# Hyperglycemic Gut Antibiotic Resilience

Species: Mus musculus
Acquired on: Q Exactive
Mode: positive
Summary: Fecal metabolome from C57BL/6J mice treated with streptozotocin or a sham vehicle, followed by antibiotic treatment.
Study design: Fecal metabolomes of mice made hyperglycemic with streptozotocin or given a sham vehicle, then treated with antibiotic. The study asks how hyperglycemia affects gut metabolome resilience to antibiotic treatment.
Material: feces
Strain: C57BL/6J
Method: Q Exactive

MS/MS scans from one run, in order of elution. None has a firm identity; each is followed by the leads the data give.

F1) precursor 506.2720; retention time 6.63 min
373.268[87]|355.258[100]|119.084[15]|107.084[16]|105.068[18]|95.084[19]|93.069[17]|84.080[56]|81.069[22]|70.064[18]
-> By mass alone: 84.080 C5H10N+, 70.064 C4H8N+. No formula scored well. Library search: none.

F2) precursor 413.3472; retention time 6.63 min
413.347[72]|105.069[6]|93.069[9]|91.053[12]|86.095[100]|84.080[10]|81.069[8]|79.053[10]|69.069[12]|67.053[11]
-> Candidate ion formulas, none certain: C22H45N4O3+ (score 0.71, explains 79%). If right, neutral C22H44N4O3, [M+H]+. Under C22H45N4O3+: fragments: 105.069 C8H9+, 93.069 C7H9+, 91.053 C7H7+, 86.095 C5H12N+, 84.080 C5H10N+, 81.069 C6H9+, 79.053 C6H7+, 69.069 C5H9+, 67.053 C5H7+. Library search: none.

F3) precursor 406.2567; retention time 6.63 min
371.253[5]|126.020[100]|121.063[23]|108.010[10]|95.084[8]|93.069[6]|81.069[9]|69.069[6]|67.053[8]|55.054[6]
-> By mass alone: 69.069 C5H9+, 55.054 C4H7+. No formula scored well. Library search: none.

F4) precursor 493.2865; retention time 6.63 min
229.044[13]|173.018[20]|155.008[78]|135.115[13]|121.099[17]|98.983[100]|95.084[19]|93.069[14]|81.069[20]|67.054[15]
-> No formula scored well. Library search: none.

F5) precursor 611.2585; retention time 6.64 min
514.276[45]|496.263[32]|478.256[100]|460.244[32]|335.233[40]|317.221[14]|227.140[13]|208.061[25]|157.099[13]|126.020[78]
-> No formula scored well. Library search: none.

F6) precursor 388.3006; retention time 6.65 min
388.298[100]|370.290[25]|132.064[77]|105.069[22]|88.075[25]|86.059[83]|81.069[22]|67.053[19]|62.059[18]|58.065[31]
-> Mass differences fit H2O to 370.290. By mass alone: 88.075 C4H10NO+, 86.059 C4H8NO+, 62.059 C2H8NO+, 58.065 C3H8N+. No formula scored well. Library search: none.

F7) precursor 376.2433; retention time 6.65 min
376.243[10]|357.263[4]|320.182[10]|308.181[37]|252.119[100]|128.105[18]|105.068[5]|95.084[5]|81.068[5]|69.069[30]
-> Mass differences fit C4H8 to 320.182, C5H8 to 308.181. By mass alone: 69.069 C5H9+. No formula scored well. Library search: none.

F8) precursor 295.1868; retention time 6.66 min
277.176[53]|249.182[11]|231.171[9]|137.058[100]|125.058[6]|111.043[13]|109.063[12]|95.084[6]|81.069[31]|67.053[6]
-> Mass differences fit H2O to 277.176, CH2O2 to 249.182. No formula scored well. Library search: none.

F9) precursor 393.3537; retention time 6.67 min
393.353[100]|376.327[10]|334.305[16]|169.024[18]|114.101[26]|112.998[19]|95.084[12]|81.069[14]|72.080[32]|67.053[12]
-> Mass differences fit NH3 to 376.327. By mass alone: 169.024 C6H5N2O4+, 72.080 C4H10N+. No formula scored well. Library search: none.

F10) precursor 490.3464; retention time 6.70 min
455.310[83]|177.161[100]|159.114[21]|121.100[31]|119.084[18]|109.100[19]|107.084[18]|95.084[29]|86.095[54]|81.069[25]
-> Mass differences fit H2O + NH3 to 455.310. By mass alone: 86.095 C5H12N+. No formula scored well. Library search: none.

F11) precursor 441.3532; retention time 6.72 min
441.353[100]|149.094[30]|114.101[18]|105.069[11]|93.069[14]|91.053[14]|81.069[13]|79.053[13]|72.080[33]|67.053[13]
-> By mass alone: 72.080 C4H10N+. No formula scored well. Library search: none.

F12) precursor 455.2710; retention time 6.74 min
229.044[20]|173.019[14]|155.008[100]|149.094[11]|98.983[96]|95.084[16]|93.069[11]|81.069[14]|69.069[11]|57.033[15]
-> By mass alone: 69.069 C5H9+, 57.033 C3H5O+. No formula scored well. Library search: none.

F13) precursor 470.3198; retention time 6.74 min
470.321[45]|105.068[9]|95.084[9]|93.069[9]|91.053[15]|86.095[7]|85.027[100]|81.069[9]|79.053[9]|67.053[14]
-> By mass alone: 86.095 C5H12N+. No formula scored well. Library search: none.

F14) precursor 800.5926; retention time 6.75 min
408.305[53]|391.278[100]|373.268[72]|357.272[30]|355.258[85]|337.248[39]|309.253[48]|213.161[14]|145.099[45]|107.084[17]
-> No formula scored well. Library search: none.

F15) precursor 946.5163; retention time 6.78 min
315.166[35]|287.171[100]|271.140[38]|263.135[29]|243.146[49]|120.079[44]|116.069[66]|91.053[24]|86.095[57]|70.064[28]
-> By mass alone: 86.095 C5H12N+, 70.064 C4H8N+. No formula scored well. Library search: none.

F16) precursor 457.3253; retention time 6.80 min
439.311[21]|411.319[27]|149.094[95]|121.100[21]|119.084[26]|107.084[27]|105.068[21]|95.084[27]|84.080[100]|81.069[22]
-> Mass differences fit H2O to 439.311, CH2O2 to 411.319. By mass alone: 84.080 C5H10N+. No formula scored well. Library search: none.

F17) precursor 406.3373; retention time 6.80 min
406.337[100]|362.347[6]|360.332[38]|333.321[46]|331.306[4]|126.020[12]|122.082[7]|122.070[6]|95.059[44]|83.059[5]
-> Mass differences fit CO2 to 362.347, CH2O2 to 360.332. No formula scored well. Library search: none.

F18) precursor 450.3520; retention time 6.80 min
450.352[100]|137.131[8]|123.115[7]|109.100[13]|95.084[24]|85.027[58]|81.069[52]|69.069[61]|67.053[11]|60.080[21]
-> By mass alone: 69.069 C5H9+, 60.080 C3H10N+. No formula scored well. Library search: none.

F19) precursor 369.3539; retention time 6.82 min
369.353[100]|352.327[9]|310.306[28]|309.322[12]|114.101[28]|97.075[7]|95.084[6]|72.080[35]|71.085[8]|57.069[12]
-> Mass differences fit NH3 to 352.327. By mass alone: 72.080 C4H10N+, 71.085 C5H11+, 57.069 C4H9+. No formula scored well. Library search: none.

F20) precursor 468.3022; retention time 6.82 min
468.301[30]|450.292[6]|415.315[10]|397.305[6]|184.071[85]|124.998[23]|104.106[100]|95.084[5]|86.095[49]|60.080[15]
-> By mass alone: 86.095 C5H12N+, 60.080 C3H10N+. No formula scored well. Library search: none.

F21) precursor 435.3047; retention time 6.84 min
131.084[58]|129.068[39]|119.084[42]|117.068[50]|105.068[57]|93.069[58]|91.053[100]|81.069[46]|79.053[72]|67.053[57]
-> No formula scored well. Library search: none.

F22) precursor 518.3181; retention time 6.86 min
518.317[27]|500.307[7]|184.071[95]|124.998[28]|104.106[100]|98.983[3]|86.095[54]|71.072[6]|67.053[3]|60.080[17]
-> By mass alone: 104.106 C5H14NO+, 86.095 C5H12N+, 60.080 C3H10N+. No formula scored well. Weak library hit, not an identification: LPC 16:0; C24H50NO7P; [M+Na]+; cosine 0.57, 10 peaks.

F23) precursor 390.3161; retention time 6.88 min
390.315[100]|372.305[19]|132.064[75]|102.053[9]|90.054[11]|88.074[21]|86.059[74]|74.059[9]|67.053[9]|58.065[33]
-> Mass differences fit H2O to 372.305. By mass alone: 90.054 C3H8NO2+, 88.074 C4H10NO+, 86.059 C4H8NO+, 74.059 C3H8NO+, 58.065 C3H8N+. No formula scored well. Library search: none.

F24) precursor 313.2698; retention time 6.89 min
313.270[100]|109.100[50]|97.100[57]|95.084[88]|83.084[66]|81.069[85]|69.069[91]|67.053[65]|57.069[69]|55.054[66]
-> By mass alone: 97.100 C7H13+, 83.084 C6H11+, 69.069 C5H9+, 57.069 C4H9+, 55.054 C4H7+. No formula scored well. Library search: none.

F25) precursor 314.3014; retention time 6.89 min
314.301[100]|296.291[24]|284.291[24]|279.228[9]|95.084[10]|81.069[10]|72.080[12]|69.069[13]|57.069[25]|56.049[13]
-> Mass differences fit H2O to 296.291, CH2O to 284.291. By mass alone: 72.080 C4H10N+, 69.069 C5H9+, 57.069 C4H9+, 56.049 C3H6N+. No formula scored well. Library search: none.

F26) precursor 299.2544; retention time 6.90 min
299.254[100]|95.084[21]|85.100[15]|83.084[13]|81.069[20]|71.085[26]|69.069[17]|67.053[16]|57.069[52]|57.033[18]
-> By mass alone: 85.100 C6H13+, 83.084 C6H11+, 71.085 C5H11+, 69.069 C5H9+, 57.069 C4H9+, 57.033 C3H5O+. No formula scored well. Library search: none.

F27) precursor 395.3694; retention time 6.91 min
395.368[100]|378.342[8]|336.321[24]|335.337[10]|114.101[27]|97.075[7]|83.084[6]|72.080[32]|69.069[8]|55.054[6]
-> Mass differences fit NH3 to 378.342. By mass alone: 83.084 C6H11+, 72.080 C4H10N+, 69.069 C5H9+, 55.054 C4H7+. No formula scored well. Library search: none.

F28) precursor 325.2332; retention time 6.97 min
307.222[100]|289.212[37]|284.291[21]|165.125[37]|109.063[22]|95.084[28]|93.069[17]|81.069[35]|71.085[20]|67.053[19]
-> Mass differences fit H2O to 307.222, 2 H2O to 289.212. By mass alone: 71.085 C5H11+. No formula scored well. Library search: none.

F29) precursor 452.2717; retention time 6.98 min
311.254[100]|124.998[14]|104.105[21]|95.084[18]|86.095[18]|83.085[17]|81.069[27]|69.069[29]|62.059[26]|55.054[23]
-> Mass differences fit C2H8NO4P to 311.254. By mass alone: 86.095 C5H12N+, 83.085 C6H11+, 69.069 C5H9+, 62.059 C2H8NO+, 55.054 C4H7+. No formula scored well. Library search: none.

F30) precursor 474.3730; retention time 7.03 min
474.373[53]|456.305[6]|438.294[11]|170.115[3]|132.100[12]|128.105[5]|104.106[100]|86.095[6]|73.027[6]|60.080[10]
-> By mass alone: 86.095 C5H12N+, 73.027 C3H5O2+, 60.080 C3H10N+. No formula scored well. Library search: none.

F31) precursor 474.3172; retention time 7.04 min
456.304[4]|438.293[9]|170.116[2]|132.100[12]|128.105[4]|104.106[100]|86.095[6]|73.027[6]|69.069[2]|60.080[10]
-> By mass alone: 86.095 C5H12N+, 73.027 C3H5O2+, 60.080 C3H10N+. No formula scored well. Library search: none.

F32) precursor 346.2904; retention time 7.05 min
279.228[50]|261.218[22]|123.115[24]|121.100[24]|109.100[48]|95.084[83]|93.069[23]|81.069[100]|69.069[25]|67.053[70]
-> By mass alone: 69.069 C5H9+. No formula scored well. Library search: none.

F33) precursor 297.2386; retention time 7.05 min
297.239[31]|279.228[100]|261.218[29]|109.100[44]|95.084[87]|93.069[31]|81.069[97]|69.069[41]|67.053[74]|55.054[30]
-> Mass differences fit H2O to 279.228, 2 H2O to 261.218. By mass alone: 69.069 C5H9+, 55.054 C4H7+. No formula scored well. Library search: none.

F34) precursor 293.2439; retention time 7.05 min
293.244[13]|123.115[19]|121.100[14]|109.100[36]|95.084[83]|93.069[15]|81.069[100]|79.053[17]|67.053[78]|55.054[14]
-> By mass alone: 55.054 C4H7+. No formula scored well. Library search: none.
